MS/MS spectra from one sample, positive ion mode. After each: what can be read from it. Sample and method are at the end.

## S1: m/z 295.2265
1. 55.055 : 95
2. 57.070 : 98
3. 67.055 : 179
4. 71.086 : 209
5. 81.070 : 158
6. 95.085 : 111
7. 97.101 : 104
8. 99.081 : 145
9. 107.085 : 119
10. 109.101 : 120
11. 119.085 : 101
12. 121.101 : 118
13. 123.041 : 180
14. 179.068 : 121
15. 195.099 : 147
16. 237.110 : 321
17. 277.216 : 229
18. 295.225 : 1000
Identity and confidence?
Neutral losses: H2O to 277.216. By mass alone: 121.101 C9H13+, 119.085 C9H11+, 109.101 C8H13+, 107.085 C8H11+, 99.081 C6H11O+, 97.101 C7H13+, 95.085 C7H11+, 81.070 C6H9+, 71.086 C5H11+, 67.055 C5H7+, 57.070 C4H9+, 55.055 C4H7+. RT = 4.8 min

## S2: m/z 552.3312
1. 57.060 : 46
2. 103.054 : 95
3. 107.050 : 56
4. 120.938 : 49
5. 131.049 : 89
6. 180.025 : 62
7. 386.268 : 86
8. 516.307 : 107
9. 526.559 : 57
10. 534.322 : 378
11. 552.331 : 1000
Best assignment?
Tentative composition C33H46NO6+. A better scan would help confirm this. RT = 4.9 min.
Chance of each structure for C33H45NO6 [M+H]+: 0.09 COc1cc2c(cc1O)C(CCCO)C#CC(C(O)CCC1CCC3C(CNC4CC(=O)CCC43)C1)C(=O)CC2 | 0.04 COc1cc2c(cc1O)C(CCCO)C#CC1(CCC(CCC3CNC4CC(=O)CCC4C3)CC1O)C(=O)CC2 | 0.87 other
Peak formulas, by exact mass: m/z 552.331 C33H46NO6+ precursor | m/z 534.322 C33H44NO5+ (H2O lost) | m/z 386.268 C24H36NO3+ | m/z 131.049 C9H7O+ | m/z 107.050 C7H7O+ | m/z 103.054 C8H7+

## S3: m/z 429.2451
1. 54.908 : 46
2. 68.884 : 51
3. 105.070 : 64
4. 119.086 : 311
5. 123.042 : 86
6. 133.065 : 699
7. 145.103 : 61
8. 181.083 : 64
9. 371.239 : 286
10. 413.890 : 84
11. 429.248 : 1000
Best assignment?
Ranked ion formulas (unconfirmed): C20H38NaO8+ (74% of fragment height). By mass alone: 119.086 C9H11+, 105.070 C8H9+. RT = 5.0 min

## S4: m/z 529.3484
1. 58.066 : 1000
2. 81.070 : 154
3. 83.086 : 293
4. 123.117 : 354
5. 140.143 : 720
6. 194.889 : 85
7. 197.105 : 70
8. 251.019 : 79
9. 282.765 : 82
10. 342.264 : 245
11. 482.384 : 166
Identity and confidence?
Ranked ion formulas (unconfirmed): C27H49N2O8+ (82% of fragment height). By mass alone: 140.143 C9H18N+, 123.117 C9H15+, 83.086 C6H11+, 81.070 C6H9+, 58.066 C3H8N+. RT = 5.1 min

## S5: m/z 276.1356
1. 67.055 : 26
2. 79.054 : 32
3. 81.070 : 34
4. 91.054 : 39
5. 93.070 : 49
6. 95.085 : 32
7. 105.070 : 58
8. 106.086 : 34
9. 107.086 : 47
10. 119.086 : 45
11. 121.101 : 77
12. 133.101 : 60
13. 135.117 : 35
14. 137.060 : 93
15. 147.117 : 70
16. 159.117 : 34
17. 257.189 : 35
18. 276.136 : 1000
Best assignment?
Likely formula C17H19NO ([M+Na]+, ion C17H19NNaO+). Class: Fatty Acyls. This ion alone may not settle the call. RT = 5.1 min.
Peak formulas, by exact mass: m/z 276.136 C17H19NNaO+ precursor | m/z 159.117 C12H15+ | m/z 147.117 C11H15+ | m/z 135.117 C10H15+ | m/z 133.101 C10H13+ | m/z 121.101 C9H13+ | m/z 119.086 C9H11+ | m/z 107.086 C8H11+ | m/z 105.070 C8H9+ | m/z 95.085 C7H11+ | m/z 93.070 C7H9+ | m/z 91.054 C7H7+ | m/z 81.070 C6H9+ | m/z 79.054 C6H7+ | m/z 67.055 C5H7+

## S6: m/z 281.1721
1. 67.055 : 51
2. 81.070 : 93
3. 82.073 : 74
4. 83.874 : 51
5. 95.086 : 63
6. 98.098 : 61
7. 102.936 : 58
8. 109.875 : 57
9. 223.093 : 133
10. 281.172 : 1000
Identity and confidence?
Likely formula C14H26O4 ([M+Na]+, ion C14H26NaO4+). RT = 5.1 min.
Chance of each structure for C14H26O4 [M+Na]+: 0.38 Tetradecanedioic acid, O=C(O)CCCCCCCCCCCCC(=O)O | 0.62 other
Peak formulas, by exact mass: m/z 281.172 C14H26NaO4+ precursor | m/z 223.093 C10H16NaO4+ (C4H10 lost) | m/z 95.086 C7H11+ | m/z 81.070 C6H9+ | m/z 67.055 C5H7+

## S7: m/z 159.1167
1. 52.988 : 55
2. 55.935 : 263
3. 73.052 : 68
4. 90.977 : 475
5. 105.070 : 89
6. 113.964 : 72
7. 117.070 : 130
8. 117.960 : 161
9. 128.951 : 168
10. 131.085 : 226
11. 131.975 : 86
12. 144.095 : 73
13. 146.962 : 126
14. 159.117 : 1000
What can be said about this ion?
Ion formula C12H15+; adduct and structure open. A better scan would help confirm this. RT = 5.1 min

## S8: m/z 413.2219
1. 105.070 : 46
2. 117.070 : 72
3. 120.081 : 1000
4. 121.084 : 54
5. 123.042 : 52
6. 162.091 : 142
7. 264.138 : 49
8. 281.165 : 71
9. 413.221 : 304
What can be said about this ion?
Likely formula C27H28N2O2 ([M+H]+, ion C27H29N2O2+). RT = 5.2 min.
Peak formulas, by exact mass: m/z 413.221 C27H29N2O2+ precursor | m/z 281.165 C18H21N2O+ | m/z 264.138 C18H18NO+ | m/z 162.091 C10H12NO+ | m/z 120.081 C8H10N+ | m/z 117.070 C9H9+ | m/z 105.070 C8H9+

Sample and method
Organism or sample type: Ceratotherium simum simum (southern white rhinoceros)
Instrument: Q Exactive
Latitude and longitude as deposited: 32.88 N, 117.23 W
Sex: female
Method: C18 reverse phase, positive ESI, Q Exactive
Health: healthy
Setting: zoo
Extract: methanol-water (1:1)
Material: feces
Study: SD Zoo - Rhino fecal samples 2019
Accession: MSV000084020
